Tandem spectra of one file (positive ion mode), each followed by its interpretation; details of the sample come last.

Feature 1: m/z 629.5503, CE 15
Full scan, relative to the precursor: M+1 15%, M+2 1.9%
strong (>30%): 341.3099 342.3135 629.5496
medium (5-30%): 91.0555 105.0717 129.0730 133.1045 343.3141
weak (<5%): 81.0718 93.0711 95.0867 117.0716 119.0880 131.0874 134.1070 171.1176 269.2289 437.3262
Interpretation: Unassigned. Retention 859 s.

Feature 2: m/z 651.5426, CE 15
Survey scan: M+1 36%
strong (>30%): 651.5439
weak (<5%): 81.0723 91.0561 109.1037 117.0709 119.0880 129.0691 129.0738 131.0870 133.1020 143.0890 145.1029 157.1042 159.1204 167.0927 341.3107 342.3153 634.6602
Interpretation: Best ion formula, uncertain: C42H76KO2+. Another ion of the same compound would help confirm this. Retention 848 s.

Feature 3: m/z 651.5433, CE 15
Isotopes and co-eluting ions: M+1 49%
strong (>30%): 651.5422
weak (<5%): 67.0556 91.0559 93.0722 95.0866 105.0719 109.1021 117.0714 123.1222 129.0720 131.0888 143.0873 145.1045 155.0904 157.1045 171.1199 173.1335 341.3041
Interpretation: Best ion formula, uncertain: C42H76KO2+. Another ion of the same compound would help confirm this. Retention 851 s.

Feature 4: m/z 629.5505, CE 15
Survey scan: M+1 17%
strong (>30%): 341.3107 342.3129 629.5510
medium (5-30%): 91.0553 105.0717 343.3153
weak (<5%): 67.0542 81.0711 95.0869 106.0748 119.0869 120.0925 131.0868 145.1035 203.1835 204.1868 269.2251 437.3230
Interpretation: Unknown. Retention 851 s.

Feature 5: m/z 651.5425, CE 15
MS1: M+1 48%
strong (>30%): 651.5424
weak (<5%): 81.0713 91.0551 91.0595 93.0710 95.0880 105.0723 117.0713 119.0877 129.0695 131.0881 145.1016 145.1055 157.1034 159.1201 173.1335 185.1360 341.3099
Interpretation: No confident match or formula. Retention 854 s.

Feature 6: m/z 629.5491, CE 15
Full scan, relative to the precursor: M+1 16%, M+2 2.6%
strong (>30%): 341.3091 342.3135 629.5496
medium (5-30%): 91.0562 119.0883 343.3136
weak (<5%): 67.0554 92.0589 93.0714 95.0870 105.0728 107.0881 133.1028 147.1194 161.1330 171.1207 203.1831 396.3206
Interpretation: Not annotated. Retention 858 s.

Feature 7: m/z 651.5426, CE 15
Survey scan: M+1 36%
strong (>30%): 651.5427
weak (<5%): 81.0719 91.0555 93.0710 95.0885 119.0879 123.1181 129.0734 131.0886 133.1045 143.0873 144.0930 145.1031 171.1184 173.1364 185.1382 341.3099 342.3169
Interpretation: Best ion formula, uncertain: C42H76KO2+. Another ion of the same compound would help confirm this. Retention 849 s.

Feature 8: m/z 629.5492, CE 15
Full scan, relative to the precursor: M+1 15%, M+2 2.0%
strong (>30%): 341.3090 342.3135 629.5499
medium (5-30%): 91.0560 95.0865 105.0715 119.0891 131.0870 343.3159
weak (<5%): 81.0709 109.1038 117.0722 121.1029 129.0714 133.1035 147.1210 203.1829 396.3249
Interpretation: Unknown. Retention 856 s.

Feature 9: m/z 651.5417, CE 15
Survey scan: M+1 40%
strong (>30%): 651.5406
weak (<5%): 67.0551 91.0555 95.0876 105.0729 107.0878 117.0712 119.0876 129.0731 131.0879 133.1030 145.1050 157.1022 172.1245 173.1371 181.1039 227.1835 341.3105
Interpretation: Best ion formula, uncertain: C42H76KO2+. Another ion of the same compound would help confirm this. Retention 858 s.

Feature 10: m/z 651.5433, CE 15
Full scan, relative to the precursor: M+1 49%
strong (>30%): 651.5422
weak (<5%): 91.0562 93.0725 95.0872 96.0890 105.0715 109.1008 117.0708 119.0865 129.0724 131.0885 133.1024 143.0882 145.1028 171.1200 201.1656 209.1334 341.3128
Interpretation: Best ion formula, uncertain: C42H76KO2+. Another ion of the same compound would help confirm this. Retention 850 s.

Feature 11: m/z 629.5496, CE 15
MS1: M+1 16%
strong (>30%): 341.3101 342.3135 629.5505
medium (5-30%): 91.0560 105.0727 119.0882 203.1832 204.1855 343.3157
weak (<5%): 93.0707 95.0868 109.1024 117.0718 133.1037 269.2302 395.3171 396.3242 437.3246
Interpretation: Not annotated. Retention 849 s.

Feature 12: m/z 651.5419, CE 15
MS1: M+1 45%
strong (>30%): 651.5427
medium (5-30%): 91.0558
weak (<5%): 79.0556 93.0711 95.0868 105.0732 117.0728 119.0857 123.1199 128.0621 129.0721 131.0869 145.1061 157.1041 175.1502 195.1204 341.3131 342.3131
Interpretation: Unknown. Retention 855 s.

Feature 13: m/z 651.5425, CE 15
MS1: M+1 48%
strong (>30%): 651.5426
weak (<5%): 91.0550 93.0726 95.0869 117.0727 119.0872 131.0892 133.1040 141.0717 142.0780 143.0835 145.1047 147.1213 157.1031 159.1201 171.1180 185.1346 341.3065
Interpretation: No annotation. Retention 853 s.

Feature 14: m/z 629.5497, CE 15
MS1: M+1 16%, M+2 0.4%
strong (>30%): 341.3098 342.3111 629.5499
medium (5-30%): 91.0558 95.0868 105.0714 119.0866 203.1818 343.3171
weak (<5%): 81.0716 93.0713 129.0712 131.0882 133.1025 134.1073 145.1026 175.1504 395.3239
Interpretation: No annotation. Retention 854 s.

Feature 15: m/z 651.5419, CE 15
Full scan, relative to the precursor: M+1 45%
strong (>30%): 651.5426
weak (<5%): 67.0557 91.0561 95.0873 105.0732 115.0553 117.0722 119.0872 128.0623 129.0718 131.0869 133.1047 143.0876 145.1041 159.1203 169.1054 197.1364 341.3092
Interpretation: No confident match or formula. Retention 856 s.

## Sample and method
Instrument: Waters SYNAPT G2-S
